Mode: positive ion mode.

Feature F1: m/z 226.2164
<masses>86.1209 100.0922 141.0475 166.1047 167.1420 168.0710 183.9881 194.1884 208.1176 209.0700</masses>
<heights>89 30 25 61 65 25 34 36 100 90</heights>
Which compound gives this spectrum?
Ion formula probably C14H28NO+. Much of the strong signal is not assigned to this ion. Retention 45.4 min.

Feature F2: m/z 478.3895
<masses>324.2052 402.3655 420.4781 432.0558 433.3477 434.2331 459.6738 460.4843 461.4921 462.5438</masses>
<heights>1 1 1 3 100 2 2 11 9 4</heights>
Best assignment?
Ion formula probably C29H52NO4+. This scan alone may not settle the call. Much of the strong signal is not assigned to this ion. Retention 45.7 min.

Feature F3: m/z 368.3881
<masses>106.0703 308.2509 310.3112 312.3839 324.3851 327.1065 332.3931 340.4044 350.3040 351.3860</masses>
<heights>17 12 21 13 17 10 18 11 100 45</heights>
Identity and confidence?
Ion formula probably C24H50NO+. Retention 47.1 min.

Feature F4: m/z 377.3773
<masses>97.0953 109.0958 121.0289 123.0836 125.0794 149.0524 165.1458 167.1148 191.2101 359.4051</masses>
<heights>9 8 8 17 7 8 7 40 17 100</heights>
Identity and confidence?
Ion formula probably C26H49O+. This scan alone may not settle the call. Much of the strong signal is not assigned to this ion. Retention 47.9 min.

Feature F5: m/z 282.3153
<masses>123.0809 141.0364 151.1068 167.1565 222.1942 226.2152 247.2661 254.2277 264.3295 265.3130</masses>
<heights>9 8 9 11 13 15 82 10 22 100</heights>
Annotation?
Ion formula probably C19H40N+. This scan alone may not settle the call. Much of the strong signal is not assigned to this ion. Retention 48.1 min.

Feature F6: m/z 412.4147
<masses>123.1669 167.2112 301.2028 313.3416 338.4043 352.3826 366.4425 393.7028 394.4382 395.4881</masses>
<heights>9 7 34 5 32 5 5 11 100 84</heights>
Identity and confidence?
Ion formula probably C26H54NO2+. Much of the strong signal is not assigned to this ion. Retention 48.2 min.

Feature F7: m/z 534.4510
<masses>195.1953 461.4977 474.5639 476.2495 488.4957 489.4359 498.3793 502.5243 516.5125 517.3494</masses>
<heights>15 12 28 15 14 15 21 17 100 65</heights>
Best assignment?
Ion formula probably C33H60NO4+. Much of the strong signal is not assigned to this ion. Retention 48.7 min.

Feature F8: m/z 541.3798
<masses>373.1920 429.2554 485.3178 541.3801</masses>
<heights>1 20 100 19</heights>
<label>"" "C26H38O3P+" "C30H46O3P+ loss of C4H8" "C34H54O3P+ (precursor)"</label>
Identity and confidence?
Ion formula probably C34H54O3P+. (p = 0.52). Retention 48.9 min.

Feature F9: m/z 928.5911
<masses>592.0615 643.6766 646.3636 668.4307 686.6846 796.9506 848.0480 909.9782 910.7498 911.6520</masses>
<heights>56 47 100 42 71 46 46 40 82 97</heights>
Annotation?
Ion formula probably C49H87NO13P+. Much of the strong signal is not assigned to this ion. Retention 49.7 min.

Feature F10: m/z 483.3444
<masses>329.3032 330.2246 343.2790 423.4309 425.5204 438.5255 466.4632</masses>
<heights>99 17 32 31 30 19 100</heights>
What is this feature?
Ion formula C29H48NaO4+; adduct and structure open. This ion alone may not settle the call. Retention 49.9 min.

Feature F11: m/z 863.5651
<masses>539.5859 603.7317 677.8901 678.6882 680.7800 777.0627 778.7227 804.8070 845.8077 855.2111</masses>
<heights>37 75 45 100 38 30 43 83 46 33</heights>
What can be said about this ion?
Ion formula C45H84O13P+; adduct and structure open. This ion alone may not settle the call. Much of the strong signal is not assigned to this ion. Retention 50.1 min.

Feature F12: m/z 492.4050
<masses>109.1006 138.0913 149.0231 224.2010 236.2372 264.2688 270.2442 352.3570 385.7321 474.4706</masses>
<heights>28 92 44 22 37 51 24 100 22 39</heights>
<label>"C8H13+" "" "C8H5O3+" "C14H26NO+" "C16H30N+" "C18H34N+" "" "C23H46NO+" "" ""</label>
What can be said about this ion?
Ion formula probably C30H54NO4+. (p = 0.70). Retention 53.8 min.

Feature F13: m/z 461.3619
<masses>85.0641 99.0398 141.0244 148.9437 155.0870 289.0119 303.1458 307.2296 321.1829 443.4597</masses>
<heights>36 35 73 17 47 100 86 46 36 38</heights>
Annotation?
Ion formula C29H49O4+; adduct and structure open. This scan alone may not settle the call. Much of the strong signal is not assigned to this ion. Retention 54.1 min.

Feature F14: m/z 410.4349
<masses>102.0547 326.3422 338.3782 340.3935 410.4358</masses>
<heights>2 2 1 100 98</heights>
<label>"" "" "" "C23H50N+ loss of C4H6O" "C27H56NO+ (precursor)"</label>
Annotation?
Ion formula probably C27H56NO+. (p = 0.81). Retention 54.7 min.

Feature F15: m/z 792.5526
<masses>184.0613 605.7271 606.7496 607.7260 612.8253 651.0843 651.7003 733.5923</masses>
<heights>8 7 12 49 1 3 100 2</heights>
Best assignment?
Ion formula probably C45H79NO8P+. Much of the strong signal is not assigned to this ion. Retention 55.6 min.

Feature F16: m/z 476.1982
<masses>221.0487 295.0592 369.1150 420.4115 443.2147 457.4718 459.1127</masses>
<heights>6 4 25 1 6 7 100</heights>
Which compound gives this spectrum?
Likely siloxane background ion. This scan alone may not settle the call. (p = 0.93). Retention 56.3 min.

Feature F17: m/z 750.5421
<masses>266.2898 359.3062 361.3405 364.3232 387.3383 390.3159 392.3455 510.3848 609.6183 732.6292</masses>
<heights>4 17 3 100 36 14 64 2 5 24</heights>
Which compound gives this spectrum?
Ion formula C43H77NO7P+; adduct and structure open. This scan alone may not settle the call. Retention 57.8 min.

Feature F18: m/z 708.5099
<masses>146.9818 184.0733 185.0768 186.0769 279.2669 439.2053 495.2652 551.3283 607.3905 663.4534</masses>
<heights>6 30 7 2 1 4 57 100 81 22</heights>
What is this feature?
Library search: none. Candidate ion formulas, none certain: C37H71N3NaO8+, score 0.23. Precursor loses C2H7N to 663.4534. Retention 60.8 min.

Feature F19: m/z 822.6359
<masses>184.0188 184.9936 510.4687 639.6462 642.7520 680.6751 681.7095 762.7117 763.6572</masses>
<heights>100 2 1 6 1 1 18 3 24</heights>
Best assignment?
Ion formula probably C48H89NO7P+. Much of the strong signal is not assigned to this ion. Retention 62.0 min.

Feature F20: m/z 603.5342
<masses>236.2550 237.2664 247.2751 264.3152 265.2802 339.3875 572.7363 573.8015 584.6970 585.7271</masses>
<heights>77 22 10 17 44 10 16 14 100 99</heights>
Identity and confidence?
Ion formula probably C39H71O4+. Much of the strong signal is not assigned to this ion. Retention 62.4 min.

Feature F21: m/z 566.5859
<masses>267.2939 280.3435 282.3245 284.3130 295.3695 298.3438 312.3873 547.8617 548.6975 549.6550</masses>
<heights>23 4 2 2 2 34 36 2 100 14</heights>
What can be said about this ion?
Ion formula C37H76NO2+; adduct and structure open. This scan alone may not settle the call. Much of the strong signal is not assigned to this ion. Retention 63.2 min.

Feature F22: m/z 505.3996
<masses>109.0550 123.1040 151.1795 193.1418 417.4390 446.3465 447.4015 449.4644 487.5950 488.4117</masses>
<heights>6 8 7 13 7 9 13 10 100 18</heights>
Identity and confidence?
Ion formula probably C30H53N2O4+. This scan alone may not settle the call. Retention 63.5 min.

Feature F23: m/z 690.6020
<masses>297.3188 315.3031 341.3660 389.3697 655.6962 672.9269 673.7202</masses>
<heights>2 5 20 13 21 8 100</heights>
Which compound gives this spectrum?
Ion formula C43H80NO5+; adduct and structure open. This scan alone may not settle the call. Much of the strong signal is not assigned to this ion. Retention 63.8 min.

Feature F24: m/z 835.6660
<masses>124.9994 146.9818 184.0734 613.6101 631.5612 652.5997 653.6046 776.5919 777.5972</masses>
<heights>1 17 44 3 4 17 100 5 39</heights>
<label>"" "C2H5NaO4P+" "" "" "" "" "" "C44H84NNaO6P+ loss of C3H9N" ""</label>
What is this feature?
Ion formula C47H93N2NaO6P+; adduct and structure open. (p = 0.98). Retention 64.5 min.

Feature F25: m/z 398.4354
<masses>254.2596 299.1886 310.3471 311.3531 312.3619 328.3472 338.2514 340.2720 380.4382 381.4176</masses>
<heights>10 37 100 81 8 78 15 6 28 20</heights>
<label>"" "" "C21H44N+ loss of C5H12O" "" "C21H46N+ loss of C5H10O" "" "" "" "" ""</label>
Identity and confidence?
Ion formula probably C26H56NO+. (p = 0.82). Retention 66.9 min.

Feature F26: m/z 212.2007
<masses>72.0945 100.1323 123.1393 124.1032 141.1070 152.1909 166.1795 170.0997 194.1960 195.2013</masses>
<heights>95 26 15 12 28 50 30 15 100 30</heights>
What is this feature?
Ion formula probably C13H26NO+. Much of the strong signal is not assigned to this ion. Retention 67.2 min.

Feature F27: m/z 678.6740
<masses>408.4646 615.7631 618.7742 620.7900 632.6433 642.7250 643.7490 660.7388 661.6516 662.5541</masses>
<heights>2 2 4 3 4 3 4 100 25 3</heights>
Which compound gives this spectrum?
Ion formula probably C44H88NO3+. This scan alone may not settle the call. Retention 67.5 min.

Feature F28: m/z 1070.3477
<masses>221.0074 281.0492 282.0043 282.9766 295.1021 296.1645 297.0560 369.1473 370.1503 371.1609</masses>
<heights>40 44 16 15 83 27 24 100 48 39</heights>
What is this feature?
Likely siloxane background ion. This scan alone may not settle the call. (p = 0.93). Retention 69.1 min.

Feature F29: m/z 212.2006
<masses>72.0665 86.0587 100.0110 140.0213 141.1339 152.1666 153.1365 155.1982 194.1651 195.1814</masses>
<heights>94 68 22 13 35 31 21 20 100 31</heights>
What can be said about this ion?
Ion formula probably C13H26NO+. Much of the strong signal is not assigned to this ion. Retention 69.5 min.

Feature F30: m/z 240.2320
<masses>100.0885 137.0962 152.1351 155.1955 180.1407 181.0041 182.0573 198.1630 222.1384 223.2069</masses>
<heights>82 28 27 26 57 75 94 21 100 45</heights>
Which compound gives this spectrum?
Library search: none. No confident formula. Retention 71.2 min.

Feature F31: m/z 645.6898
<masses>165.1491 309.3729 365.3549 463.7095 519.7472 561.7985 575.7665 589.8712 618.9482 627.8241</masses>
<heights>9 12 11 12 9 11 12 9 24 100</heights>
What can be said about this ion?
Likely inorganic or metal-containing ion. (p = 0.65). Retention 71.3 min.

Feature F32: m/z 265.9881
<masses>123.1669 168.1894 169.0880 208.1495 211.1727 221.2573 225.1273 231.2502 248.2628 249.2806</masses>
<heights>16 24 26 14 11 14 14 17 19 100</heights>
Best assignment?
Likely inorganic or metal-containing ion. This scan alone may not settle the call. (p = 0.78). Retention 74.4 min.

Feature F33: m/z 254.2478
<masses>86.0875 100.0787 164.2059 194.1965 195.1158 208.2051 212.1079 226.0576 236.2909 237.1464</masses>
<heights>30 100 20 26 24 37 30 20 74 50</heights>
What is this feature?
Ion formula probably C16H32NO+. Much of the strong signal is not assigned to this ion. Retention 80.3 min.

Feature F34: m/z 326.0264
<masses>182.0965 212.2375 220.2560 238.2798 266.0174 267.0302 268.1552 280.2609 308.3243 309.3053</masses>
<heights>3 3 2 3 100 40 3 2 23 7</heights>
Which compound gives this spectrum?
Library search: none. Candidate ion formulas, none certain: C12H12N3O4S2+, score 0.29. Retention 86.3 min.

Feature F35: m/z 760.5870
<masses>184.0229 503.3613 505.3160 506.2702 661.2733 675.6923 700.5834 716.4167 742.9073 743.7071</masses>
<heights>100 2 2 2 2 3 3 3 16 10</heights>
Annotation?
Ion formula probably C42H83NO8P+. This scan alone may not settle the call. Retention 89.7 min.

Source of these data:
Species: Homo sapiens
MS platform: LTQ Orbitrap Velos
Run details: treatment: mock infection (no virus); time: 0 h; method: lipidomics LC-MS/MS, positive mode, HSS T3, LTQ Orbitrap Velos; material: primary lung fibroblasts
Title: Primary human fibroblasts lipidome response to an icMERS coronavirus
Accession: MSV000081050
